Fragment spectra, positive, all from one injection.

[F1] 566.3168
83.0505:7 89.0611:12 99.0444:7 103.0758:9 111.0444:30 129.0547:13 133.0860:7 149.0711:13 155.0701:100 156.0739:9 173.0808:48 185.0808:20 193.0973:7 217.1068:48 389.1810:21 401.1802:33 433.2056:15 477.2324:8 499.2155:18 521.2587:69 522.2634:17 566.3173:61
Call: Mass differences fit C2H7N to 521.2587. Small ions: 89.0611 C4H9O2+, 83.0505 C5H7O+. No formula scored well. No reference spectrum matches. Retention time: 251 s.

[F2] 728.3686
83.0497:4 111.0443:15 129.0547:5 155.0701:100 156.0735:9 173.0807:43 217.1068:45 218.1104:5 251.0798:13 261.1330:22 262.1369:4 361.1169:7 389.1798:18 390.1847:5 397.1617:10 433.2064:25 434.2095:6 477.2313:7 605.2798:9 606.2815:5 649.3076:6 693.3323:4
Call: Best ion formula, uncertain: C32H58NO17+. Retention time: 253 s.
Candidates for C32H54O17 [M+NH4]+, with the chance of each: O=C(CCCCC(=O)OCCOCCOC(=O)CCCCC(=O)OCCOCCOC(=O)CCCCC(=O)OCCOCCO)OCCO (in silico): 0.19; something else: 0.81

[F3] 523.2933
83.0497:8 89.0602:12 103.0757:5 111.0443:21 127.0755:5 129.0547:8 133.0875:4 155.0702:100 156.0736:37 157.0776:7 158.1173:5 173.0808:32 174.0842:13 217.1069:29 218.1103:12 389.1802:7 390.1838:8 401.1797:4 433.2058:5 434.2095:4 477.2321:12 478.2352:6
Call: Best ion formula, uncertain: C23H48NaO9S+. This spectrum alone may not be enough to confirm it. Retention time: 252 s.
Candidates for C23H48O9S [M+Na]+, with the chance of each: CCCCCCCCCCCCCOCCOCCOCCOCCOCCOS(=O)(=O)O: 0.39; something else: 0.61

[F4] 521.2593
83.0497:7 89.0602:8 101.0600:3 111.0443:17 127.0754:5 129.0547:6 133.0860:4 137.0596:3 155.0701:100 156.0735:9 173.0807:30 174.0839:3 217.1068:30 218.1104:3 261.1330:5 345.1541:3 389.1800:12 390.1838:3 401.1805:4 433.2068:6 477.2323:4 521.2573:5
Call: Likely formula C24H40O12 ([M+H]+, ion C24H41O12+). Retention time: 254 s.

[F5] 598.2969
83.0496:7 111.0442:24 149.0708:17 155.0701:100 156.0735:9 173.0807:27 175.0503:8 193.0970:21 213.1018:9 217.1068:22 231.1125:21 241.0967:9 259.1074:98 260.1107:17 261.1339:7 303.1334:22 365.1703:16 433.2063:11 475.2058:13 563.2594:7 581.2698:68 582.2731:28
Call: Mass differences fit NH3 to 581.2698. Best ion formula, uncertain: C28H44N3O11+. Retention time: 254 s.

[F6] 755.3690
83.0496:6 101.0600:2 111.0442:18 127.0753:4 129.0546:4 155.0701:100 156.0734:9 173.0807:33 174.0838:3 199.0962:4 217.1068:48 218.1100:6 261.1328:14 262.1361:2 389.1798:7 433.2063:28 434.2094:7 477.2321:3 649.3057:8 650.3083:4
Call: Likely formula C34H58O18 ([M+H]+, ion C34H59O18+). Retention time: 253 s.

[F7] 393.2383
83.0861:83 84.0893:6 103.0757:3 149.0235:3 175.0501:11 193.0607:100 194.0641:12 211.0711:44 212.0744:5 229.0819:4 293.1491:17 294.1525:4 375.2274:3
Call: Small ions: 83.0861 C6H11+. Candidate ion formulas, none certain: C21H33N2O5+ (81% of fragment height). Top candidate: [M+H]+ of C21H32N2O5. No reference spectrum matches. Retention time: 251 s.

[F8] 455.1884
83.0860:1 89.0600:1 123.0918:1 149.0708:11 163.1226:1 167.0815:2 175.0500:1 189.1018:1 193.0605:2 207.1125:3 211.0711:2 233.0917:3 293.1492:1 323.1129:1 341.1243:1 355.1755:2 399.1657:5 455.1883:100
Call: Composition C20H32NaO10+; not identified further. Another ion of the same compound would help confirm this. Retention time: 254 s.

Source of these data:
Source: Homo sapiens
Acquired on: Q Exactive
Study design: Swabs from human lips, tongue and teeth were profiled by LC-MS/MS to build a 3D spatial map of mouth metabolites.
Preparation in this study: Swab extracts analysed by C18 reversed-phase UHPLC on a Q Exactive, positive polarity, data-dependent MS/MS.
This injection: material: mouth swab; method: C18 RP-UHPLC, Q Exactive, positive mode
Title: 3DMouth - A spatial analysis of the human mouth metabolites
Tags: Human, Swab, Mouth, Teeth
